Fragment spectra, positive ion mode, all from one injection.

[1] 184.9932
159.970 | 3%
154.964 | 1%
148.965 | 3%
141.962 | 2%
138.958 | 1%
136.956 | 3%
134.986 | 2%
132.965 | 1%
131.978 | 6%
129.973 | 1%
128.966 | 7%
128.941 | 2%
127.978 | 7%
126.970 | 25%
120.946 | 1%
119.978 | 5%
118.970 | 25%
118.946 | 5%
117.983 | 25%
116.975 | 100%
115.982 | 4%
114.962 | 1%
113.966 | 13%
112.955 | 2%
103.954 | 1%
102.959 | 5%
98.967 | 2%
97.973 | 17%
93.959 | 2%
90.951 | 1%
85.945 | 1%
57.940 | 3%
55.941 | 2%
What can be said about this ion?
Reads as inorganic or metal-containing ion. Confidence 0.80. Elutes at 12.3 min.

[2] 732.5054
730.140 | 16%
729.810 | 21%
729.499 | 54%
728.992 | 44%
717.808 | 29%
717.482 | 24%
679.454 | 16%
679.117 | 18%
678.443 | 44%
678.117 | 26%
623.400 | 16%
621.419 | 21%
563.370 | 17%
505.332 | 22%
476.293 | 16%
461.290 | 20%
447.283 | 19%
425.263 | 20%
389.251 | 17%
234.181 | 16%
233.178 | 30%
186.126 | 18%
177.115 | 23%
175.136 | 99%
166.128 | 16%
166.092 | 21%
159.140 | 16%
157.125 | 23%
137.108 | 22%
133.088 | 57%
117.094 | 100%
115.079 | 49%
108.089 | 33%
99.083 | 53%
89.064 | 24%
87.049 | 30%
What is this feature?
Low-mass fragments fit 159.140 C9H19O2+, 137.108 C8H13N2+. No formula scored well. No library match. Elutes at 9.4 min.

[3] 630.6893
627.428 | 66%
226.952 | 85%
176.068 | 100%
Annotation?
Reads as inorganic or metal-containing ion. This scan alone may not settle the call. Confidence 0.76. Elutes at 11.5 min.

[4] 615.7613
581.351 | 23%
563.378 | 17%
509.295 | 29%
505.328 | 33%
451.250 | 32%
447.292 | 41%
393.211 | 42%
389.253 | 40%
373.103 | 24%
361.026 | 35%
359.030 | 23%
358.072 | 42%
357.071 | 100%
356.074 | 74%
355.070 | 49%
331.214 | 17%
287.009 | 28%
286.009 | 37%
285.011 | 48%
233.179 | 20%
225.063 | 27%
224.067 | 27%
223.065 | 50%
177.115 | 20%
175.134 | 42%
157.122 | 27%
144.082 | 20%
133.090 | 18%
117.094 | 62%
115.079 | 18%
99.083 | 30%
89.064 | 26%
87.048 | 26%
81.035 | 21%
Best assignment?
Low-mass fragments fit 144.082 C10H10N+, 81.035 C5H5O+. No formula scored well. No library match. Elutes at 9.1 min.

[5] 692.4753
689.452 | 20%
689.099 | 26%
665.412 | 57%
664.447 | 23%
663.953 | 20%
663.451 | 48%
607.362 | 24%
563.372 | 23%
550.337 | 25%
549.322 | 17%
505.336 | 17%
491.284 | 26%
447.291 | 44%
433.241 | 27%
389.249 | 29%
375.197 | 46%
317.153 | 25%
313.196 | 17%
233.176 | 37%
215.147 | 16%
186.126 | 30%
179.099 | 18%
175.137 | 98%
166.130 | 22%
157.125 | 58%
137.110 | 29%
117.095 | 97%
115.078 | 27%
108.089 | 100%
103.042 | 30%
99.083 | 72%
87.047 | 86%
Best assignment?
Neutral losses: C2H4 to 664.447. Low-mass fragments fit 157.125 C9H17O2+. No formula scored well. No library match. Elutes at 8.4 min.

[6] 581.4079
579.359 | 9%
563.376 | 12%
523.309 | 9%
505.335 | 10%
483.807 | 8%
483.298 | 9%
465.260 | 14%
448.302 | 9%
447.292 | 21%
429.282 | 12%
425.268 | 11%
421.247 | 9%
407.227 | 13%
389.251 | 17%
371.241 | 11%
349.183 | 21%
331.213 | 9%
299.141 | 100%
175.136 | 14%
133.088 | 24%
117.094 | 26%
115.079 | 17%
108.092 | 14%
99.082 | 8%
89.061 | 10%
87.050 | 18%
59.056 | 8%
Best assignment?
Low-mass fragments fit 99.082 C6H11O+, 89.061 C4H9O2+. No formula scored well. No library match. Elutes at 8.9 min.

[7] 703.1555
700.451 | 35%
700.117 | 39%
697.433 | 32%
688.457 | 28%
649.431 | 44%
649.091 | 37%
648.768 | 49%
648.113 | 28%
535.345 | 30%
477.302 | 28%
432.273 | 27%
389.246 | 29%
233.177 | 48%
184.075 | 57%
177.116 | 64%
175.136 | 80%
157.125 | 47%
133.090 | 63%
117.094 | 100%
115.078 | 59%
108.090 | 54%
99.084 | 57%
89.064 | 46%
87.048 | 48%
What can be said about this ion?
Reads as siloxane background ion. This scan alone may not settle the call. Confidence 0.89. Elutes at 9.5 min.

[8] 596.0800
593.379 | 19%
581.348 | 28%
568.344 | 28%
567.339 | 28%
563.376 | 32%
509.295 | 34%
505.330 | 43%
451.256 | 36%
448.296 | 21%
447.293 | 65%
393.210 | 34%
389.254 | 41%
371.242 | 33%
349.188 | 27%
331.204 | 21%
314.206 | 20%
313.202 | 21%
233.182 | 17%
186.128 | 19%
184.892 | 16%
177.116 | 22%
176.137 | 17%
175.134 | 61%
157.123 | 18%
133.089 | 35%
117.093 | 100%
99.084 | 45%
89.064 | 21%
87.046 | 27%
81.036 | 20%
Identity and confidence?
Low-mass fragments fit 117.093 C6H13O2+, 87.046 C4H7O2+. No formula scored well. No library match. Elutes at 8.9 min.

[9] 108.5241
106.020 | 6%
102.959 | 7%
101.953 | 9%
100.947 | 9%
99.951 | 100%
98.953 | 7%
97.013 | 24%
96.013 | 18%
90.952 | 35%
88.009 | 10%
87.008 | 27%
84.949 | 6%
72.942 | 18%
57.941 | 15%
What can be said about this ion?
Reads as inorganic or metal-containing ion. Confidence 0.80. Elutes at 12.4 min.

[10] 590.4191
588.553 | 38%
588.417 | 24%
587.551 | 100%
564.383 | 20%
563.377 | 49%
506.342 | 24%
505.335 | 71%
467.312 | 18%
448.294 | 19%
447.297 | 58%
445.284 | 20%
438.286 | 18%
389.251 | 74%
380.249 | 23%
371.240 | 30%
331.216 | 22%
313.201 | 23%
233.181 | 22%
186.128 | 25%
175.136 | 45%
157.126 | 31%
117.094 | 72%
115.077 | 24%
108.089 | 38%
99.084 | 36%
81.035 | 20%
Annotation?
Low-mass fragments fit 115.077 C6H11O2+, 81.035 C5H5O+. No formula scored well. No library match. Elutes at 10.1 min.

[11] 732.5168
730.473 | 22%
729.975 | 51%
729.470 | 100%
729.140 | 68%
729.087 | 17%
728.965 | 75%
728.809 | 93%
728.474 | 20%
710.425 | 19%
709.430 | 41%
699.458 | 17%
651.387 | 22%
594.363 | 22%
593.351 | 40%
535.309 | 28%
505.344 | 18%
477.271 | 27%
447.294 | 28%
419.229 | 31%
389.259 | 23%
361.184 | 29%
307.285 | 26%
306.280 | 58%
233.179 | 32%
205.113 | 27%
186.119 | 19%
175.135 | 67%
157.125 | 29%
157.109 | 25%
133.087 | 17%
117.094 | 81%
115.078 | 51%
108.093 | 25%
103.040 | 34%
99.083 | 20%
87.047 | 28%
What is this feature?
Low-mass fragments fit 157.125 C9H17O2+, 115.078 C6H11O2+. No formula scored well. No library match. Elutes at 8.6 min.

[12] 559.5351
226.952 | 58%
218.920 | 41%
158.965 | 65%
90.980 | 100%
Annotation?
Reads as inorganic or metal-containing ion. Confidence 0.80. Elutes at 11.5 min.

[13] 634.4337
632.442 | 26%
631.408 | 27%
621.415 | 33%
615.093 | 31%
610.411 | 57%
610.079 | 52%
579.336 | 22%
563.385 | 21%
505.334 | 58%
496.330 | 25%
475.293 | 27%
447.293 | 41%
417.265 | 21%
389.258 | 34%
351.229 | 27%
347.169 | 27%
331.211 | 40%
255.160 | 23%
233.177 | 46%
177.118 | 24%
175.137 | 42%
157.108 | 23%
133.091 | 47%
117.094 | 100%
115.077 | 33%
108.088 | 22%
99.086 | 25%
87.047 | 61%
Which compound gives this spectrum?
Best ion formula, uncertain: C34H61NNaO8+. Another ion of the same compound would help confirm this. Elutes at 9.6 min.

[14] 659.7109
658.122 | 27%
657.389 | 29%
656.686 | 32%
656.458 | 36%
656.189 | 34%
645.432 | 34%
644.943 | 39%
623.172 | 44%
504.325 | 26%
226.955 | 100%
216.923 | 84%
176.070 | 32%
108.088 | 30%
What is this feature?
Reads as inorganic or metal-containing ion. This scan alone may not settle the call. Confidence 0.78. Elutes at 12.2 min.

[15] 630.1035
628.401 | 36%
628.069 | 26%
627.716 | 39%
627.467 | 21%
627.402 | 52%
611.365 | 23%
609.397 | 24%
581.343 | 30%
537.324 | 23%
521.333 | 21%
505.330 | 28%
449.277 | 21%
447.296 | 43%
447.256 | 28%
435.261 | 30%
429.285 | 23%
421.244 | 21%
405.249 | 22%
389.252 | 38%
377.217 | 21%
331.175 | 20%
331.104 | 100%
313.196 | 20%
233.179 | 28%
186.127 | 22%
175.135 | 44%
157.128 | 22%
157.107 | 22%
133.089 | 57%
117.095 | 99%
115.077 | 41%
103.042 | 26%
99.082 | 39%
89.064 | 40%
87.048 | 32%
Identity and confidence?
Reads as siloxane background ion. This scan alone may not settle the call. Confidence 0.91. Elutes at 9.0 min.

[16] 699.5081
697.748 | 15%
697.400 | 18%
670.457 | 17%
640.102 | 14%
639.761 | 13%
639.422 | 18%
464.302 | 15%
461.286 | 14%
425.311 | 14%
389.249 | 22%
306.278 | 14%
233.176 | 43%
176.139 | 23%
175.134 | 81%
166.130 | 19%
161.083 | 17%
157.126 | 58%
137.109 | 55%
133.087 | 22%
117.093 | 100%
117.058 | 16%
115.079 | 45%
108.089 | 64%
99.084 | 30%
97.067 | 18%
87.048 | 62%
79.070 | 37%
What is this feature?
Low-mass fragments fit 137.109 C8H13N2+, 117.093 C6H13O2+, 97.067 C6H9O+. No formula scored well. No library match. Elutes at 8.6 min.

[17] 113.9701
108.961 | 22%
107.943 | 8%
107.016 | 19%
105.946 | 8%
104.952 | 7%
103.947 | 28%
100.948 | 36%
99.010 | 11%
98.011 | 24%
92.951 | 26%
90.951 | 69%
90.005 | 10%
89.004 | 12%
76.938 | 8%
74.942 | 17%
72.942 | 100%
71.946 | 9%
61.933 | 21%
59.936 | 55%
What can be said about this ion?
Reads as inorganic or metal-containing ion. Confidence 0.80. Elutes at 12.4 min.

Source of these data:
Species: Mus musculus
Mass spectrometer: impact
Preparation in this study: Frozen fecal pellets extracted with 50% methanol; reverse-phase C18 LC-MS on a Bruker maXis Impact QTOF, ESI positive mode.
This injection: material: feces; latitude and longitude as deposited: 32.84 N, 117.26 W; infection phase: post; method: LC-MS C18 positive ESI, maXis Impact; treatment: uninfected control; health: healthy; time: day 64 post-infection; extract: 50% methanol
Tags: Chagas, fecal, Trypanosoma cruzi
MassIVE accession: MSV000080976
